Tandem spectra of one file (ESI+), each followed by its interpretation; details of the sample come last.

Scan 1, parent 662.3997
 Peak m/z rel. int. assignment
  95.0473      0.06
  99.0419      0.05
 109.0328      0.06
 144.0176      0.07
 149.0708      0.06
 165.0978      0.05
 175.1093      0.05
 184.0736      1.00
 185.0748      0.09
 187.0812      0.05
 193.0689      0.05
 202.1079      0.05 C9H16NO4+
 217.0497      0.05 C12H9O4+
 219.1045      0.06
 248.1243      0.05
 280.1315      0.05
 317.2086      0.22
 339.2875      0.05 C21H39O3+
 351.1676      0.06
 365.2090      0.26 C17H34O6P+
 366.2129      0.12
 367.2245      0.16 C17H36O6P+
 368.2260      0.05
 380.1497      0.06
 476.3054      0.05
 477.3245      0.13 C31H43NO3+•
 479.3886      0.05
 499.9695      0.06
 504.3304      0.05 C22H51NO9P+
 552.3022      0.05
 601.3111      0.16
 601.3850      0.06 C32H58O8P+
 602.3224      0.06
 643.4991      0.05
 660.3958      0.08
 662.3972      0.05 precursor
Assignment: Ion formula probably C33H61NO10P+. This scan alone may not settle the call. Estimated probability 0.77. Eluted at 7.2 min.

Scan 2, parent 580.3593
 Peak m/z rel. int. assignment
  99.0813      0.10 C6H11O+
 103.0681      0.15
 124.9958      0.14
 125.0592      0.10 C7H9O2+
 139.1499      0.10
 140.0706      0.10 C7H10NO2+
 144.0757      0.14
 154.0256      0.10 C3H9NO4P+
 155.0108      0.19 C3H8O5P+
 171.1129      0.10
 173.0720      0.11
 184.0736      1.00
 184.1192      0.12
 185.0764      0.09
 186.1098      0.35
 187.1572      0.18
 194.9296      0.10
 197.0760      0.11
 210.0489      0.10
 217.1091      0.12 C13H15NO2+•
 217.1373      0.15
 220.0764      0.09 C15H10NO+
 276.8538      0.10
 278.2878      0.12
 293.1447      0.10
 294.0677      0.10
 331.2278      0.10
 339.2640      0.11 C17H40O4P+
 341.3020      0.15
 437.3279      0.22 C26H45O5+
 438.3222      0.18 C25H44NO5+
 439.3096      0.11
 441.3600      0.11 C26H49O5+
 450.2998      0.10 C22H45NO6P+
 578.3470      0.12
 580.3636      0.14 precursor
Assignment: Ion formula probably C28H55NO9P+. Class: Glycerophospholipids. Estimated probability 0.57. Eluted at 7.3 min.

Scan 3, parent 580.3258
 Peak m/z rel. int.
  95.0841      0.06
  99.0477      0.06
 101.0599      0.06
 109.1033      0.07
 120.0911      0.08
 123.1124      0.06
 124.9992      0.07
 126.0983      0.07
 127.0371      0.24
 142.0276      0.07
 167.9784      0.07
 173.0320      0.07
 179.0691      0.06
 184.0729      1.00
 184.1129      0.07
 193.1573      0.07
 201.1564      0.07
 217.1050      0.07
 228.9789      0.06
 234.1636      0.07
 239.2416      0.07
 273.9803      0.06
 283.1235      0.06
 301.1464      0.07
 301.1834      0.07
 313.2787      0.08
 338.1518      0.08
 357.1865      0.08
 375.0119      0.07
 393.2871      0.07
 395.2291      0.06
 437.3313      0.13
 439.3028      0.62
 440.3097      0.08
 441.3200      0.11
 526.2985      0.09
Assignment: Formula candidates: C29H51NNaO7S+ 0.09. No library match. Eluted at 7.4 min.

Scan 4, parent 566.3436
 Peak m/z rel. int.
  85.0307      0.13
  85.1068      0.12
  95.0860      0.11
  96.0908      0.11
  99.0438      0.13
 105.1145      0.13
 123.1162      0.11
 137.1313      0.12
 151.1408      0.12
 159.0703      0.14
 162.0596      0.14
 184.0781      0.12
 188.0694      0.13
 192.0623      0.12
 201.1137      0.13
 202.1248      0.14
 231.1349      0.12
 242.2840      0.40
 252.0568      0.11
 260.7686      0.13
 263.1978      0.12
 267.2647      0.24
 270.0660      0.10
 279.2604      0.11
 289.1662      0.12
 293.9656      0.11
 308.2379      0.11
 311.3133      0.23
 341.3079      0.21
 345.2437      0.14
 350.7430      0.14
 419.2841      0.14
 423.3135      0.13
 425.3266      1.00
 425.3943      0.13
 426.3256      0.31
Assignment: Precursor loses C2H8NO4P to 425.3266. By mass alone: 123.1162 C9H15+, 95.0860 C7H11+. No formula scored well. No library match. Eluted at 7.6 min.

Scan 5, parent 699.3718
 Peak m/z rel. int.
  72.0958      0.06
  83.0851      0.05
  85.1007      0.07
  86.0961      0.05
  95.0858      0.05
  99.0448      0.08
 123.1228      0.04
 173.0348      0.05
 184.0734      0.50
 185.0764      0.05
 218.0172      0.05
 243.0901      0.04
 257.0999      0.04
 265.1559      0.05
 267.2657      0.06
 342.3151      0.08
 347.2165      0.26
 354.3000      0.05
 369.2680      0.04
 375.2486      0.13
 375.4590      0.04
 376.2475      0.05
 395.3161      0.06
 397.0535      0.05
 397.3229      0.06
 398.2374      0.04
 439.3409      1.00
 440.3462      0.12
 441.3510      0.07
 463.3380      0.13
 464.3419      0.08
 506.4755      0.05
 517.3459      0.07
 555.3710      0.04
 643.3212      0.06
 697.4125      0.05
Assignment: By mass alone: 99.0448 C5H7O2+, 85.1007 C6H13+, 83.0851 C6H11+. Formula candidates: C38H50F3N4O5+ 0.39; C41H49F2N4O4+ 0.34. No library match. Eluted at 7.7 min.

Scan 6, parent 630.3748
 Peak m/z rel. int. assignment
  53.9188      0.16
  85.0295      0.26
  86.0978      0.17
 146.9805      0.39 C3HNO6+•
 147.1135      0.14
 169.0905      0.13
 169.1629      0.14
 181.0214      0.15
 184.0726      1.00
 203.1148      0.17
 205.0402      0.15
 211.0265      0.13
 213.0411      0.12 C12H7NO3+•
 249.0516      0.16
 266.2895      0.13
 301.1488      0.13
 309.2715      0.13
 319.2153      0.15
 339.2894      0.14 C21H39O3+
 366.2977      0.13 C20H41NNaO3+
 387.1808      0.13
 390.1614      0.12
 446.1582      0.14
 447.3040      0.57 C27H44O3P+
 448.3092      0.24
 449.2581      0.12
 465.3213      0.13
 469.2909      0.12
 491.3036      0.18
 506.3518      0.12
 571.3015      0.31 C27H49NaO9P+
 571.3682      0.25
 571.4117      0.12
 572.3017      0.18
 597.3398      0.14
 630.3712      0.31 precursor
Assignment: Ion formula probably C30H58NNaO9P+. Another ion of the same compound would help confirm this. Estimated probability 0.71. Eluted at 7.8 min.

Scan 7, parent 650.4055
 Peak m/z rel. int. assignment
 111.1142      0.05
 123.0819      0.05
 135.1068      0.05
 146.9822      0.06
 155.0107      0.04 C3H8O5P+
 184.0735      1.00
 185.0757      0.11
 206.0580      0.04 C7H13NO4P+
 210.1099      0.04
 214.0787      0.04
 228.1498      0.04
 230.1479      0.05
 243.1460      0.04
 341.3083      0.11 C24H39N+•
 379.2125      0.05
 425.3179      0.06 C25H46O3P+
 426.3311      0.05
 465.3049      0.05
 467.3282      0.05 C27H48O4P+
 469.3374      0.04
 478.3253      0.05
 489.3428      0.04
 507.3707      0.04 C30H51O6+
 590.3095      0.05
 611.3021      0.04
 648.3940      0.05
 650.3978      0.07
Assignment: Ion formula probably C32H61NO10P+. This scan alone may not settle the call. Estimated probability 0.67. Eluted at 7.8 min.

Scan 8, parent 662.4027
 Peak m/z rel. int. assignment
  61.9576      0.06
  85.1011      0.06  C6H13+
  95.0841      0.05
 124.9981      0.09
 136.0656      0.06
 141.0936      0.07
 146.9932      0.06 C4H3O6+
 147.9467      0.06
 151.0700      0.05
 161.0944      0.06
 162.0900      0.05
 167.9863      0.06
 184.0737      1.00
 185.0810      0.09 C9H13O4+
 191.0718      0.06
 209.1511      0.05
 239.1268      0.05 C13H19O4+
 310.3163      0.06
 313.2770      0.09
 341.3067      0.06 C21H41O3+
 355.3483      0.05
 360.1118      0.05
 381.2471      0.06
 383.1786      0.06
 408.7318      0.06
 421.2442      0.06
 444.3133      0.05
 463.3601      0.06 C25H51O7+
 464.1778      0.05
 465.3691      0.06 C25H54O5P+
 475.3320      0.08
 479.3623      0.07 C29H52O3P+
 487.3424      0.05
 521.3810      0.09 C31H53O6+
 599.3271      0.08
 662.4111      0.07
Assignment: Ion formula probably C33H61NO10P+. Class: Glycerophospholipids. Estimated probability 0.57. Eluted at 7.9 min.

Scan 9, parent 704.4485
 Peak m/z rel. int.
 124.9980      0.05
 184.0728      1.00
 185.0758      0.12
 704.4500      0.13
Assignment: Ion formula probably C36H67NO10P+. This scan alone may not settle the call. Estimated probability 0.76. Eluted at 7.9 min.

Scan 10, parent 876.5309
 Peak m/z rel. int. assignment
  86.0941      0.10
  89.9393      0.07
 104.1068      0.05 C5H14NO+
 113.0649      0.05
 125.0023      0.06
 149.0996      0.06
 184.0741      1.00
 185.0757      0.17
 199.0698      0.05
 212.1137      0.05 C7H18NO6+
 258.1235      0.05 C10H22NNaO3P+
 268.0505      0.06
 310.3070      0.05
 316.2813      0.05
 341.3040      0.12 C21H41O3+
 349.1212      0.05
 402.2665      0.06
 496.3349      0.05
 602.2324      0.05
 608.4779      0.05
 695.5089      0.06
 696.5001      0.05
 732.6036      0.06
 733.4486      0.05
 775.6034      0.05
 817.4617      0.09 C43H71NaO11P+
 818.4703      0.06
 835.4700      0.05
 854.5413      0.08
 858.5267      0.05 C46H78NNaO10P+
 860.5548      0.05
 872.5444      0.09
 873.5628      0.09
 874.5532      0.05
 876.5271      0.13 precursor
 876.5408      0.15 precursor
Assignment: Ion formula probably C46H80NNaO11P+. Another ion of the same compound would help confirm this. Estimated probability 0.78. Eluted at 8.0 min.

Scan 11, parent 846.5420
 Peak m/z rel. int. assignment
  83.0487      0.05  C5H7O+
  86.1006      0.05
  91.0569      0.06
 134.9794      0.04
 147.0773      0.05
 169.1008      0.05 C13H13+
 184.0730      1.00
 185.0765      0.11
 186.0795      0.04
 221.1183      0.04 C13H17O3+
 244.2439      0.04
 248.0643      0.04
 283.1300      0.04 C11H24O6P+
 342.3071      0.07
 364.2575      0.05
 377.2676      0.05 C23H37O4+
 385.1729      0.04
 416.2369      0.08
 437.2803      0.04 C25H42O4P+
 517.3856      0.04 C32H53O5+
 537.3782      0.05 C31H53O7+
 538.2784      0.04 C24H45NO10P+
 540.2679      0.04
 662.3315      0.05 C31H53NO12P+
 670.4495      0.04
 703.2787      0.04
 826.4993      0.06
 830.5302      0.05
 831.5617      0.05
 844.5330      0.08
 846.5328      0.07
Assignment: Ion formula probably C44H81NO12P+. This scan alone may not settle the call. Estimated probability 0.74. Eluted at 8.0 min.

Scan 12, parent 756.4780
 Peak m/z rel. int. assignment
  86.1015      0.09
  89.1212      0.07
 149.1361      0.08
 163.1367      0.08
 173.1052      0.10
 175.1143      0.07
 184.0741      1.00
 185.0782      0.22
 199.1316      0.07
 279.2668      0.07 C19H35O+
 280.1644      0.07
 281.2834      0.09 C19H37O+
 287.0470      0.09 C15H12O4P+
 312.2536      0.07 C18H34NO3+
 318.1189      0.07
 337.1618      0.08
 341.2916      0.07
 341.3159      0.08
 342.3096      0.08
 361.7618      0.07
 377.2687      0.08 C23H37O4+
 401.2646      0.23 C18H42O7P+
 402.1910      0.07
 403.2780      0.10
 409.1896      0.08
 433.2536      0.09 C18H42O9P+
 445.7344      0.08
 473.3314      0.07
 524.3997      0.08
 661.3960      0.08
 664.4771      0.07
 712.4604      0.09
 738.4617      0.08
 738.4997      0.10
 739.4530      0.11 C40H68O10P+
 756.4744      0.28 precursor
Assignment: A weak lead: PS 34:4, C40H70NO10P, [M+H]+. Estimated probability 0.57. Eluted at 8.1 min.

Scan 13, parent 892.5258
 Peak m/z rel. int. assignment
 104.1085      0.13
 117.0994      0.10
 180.8958      0.07
 181.0883      0.11 C13H11N+•
 184.0733      1.00
 185.0786      0.09
 241.1071      0.07 C12H17O5+
 295.2653      0.07
 301.1799      0.07 C19H25O3+
 322.1272      0.07
 341.3011      0.07
 369.1606      0.08
 451.2491      0.08
 524.3679      0.09
 532.2356      0.07
 537.3958      0.22 C35H53O4+
 541.4147      0.08
 567.3990      0.08
 608.3655      0.08
 621.4327      0.07
 709.4712      0.11
 804.8669      0.07
 822.4844      0.08 C42H74NNaO11P+
 831.4400      0.10
 832.4315      0.10
 833.4571      0.14 C43H71NaO12P+
 834.4593      0.10
 835.4628      0.10 C42H71NNaO12P+•
 854.5621      0.09
 858.5464      0.12
 860.5425      0.08
 874.5568      0.14
 876.5326      0.09
 888.5325      0.10
 890.5596      0.18
 892.5386      0.21 precursor
Assignment: Ion formula probably C46H80NNaO12P+. Another ion of the same compound would help confirm this. Estimated probability 0.83. Eluted at 8.1 min.

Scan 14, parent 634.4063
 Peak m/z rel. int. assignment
  81.0734      0.05
  95.0879      0.06
 107.0857      0.05  C8H11+
 132.0260      0.05
 135.0951      0.05
 136.0812      0.04
 149.0513      0.04
 159.0772      0.05
 175.1224      0.04
 184.0736      1.00
 185.0787      0.11
 209.1223      0.05
 210.7872      0.04
 224.8588      0.05
 225.1062      0.04
 281.1303      0.06 C15H22O3P+
 281.2070      0.05
 336.2538      0.04 C20H34NO3+
 341.3053      0.12 C21H41O3+
 377.2685      0.04 C23H37O4+
 475.3766      0.11 C30H51O4+
 476.3885      0.07 C26H55NO4P+
 490.3452      0.05 C29H49NO3P+
 491.3653      0.11 C30H52O3P+
 493.3878      0.07 C30H53O5+
 516.3062      0.05 C26H47NO7P+
 524.3729      0.05 C26H55NO7P+
 589.2980      0.05
 590.3408      0.05
 611.3654      0.04
 632.3229      0.04
 634.4134      0.12 precursor
Assignment: Ion formula probably C32H61NO9P+. Class: Glycerophospholipids. Estimated probability 0.78. Eluted at 8.1 min.

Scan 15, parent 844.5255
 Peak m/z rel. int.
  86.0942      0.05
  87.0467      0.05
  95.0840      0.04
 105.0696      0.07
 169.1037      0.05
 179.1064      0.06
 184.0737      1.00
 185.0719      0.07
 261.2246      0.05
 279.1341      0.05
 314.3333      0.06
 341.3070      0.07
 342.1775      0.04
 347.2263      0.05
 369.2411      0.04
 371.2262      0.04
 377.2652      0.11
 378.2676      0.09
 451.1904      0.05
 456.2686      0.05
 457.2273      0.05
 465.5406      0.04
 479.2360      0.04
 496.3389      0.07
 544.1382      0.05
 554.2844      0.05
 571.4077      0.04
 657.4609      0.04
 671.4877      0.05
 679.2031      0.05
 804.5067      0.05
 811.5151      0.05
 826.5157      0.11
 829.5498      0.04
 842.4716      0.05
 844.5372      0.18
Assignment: Precursor loses H2O to 826.5157. By mass alone: 105.0696 C8H9+. No formula scored well. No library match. Eluted at 8.1 min.

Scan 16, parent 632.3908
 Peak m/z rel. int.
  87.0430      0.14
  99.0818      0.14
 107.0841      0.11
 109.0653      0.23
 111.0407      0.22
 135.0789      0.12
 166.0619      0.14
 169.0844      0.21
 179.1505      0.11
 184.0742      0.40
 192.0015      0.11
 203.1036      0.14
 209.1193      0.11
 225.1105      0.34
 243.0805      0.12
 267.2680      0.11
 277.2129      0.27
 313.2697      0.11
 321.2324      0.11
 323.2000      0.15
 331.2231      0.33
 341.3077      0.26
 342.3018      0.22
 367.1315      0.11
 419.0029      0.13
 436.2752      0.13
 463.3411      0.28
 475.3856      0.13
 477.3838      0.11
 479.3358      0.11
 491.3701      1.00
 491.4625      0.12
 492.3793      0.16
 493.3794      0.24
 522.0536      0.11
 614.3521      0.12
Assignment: Precursor loses C2H8NO4P to 491.3701. By mass alone: 109.0653 C7H9O+. No formula scored well. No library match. Eluted at 8.2 min.

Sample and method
Source: Mus musculus
Instrument: maXis
Preparation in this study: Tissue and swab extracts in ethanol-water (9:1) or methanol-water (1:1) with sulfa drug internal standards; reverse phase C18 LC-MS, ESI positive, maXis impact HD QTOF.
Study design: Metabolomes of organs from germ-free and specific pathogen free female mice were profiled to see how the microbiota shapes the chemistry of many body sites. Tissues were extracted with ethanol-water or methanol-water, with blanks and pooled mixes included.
This injection: sex: female; health: healthy; genotype: specific pathogen free; method: extraction ethanol-water (9:1); C18 positive ESI; extract: ethanol-water (9:1)
Data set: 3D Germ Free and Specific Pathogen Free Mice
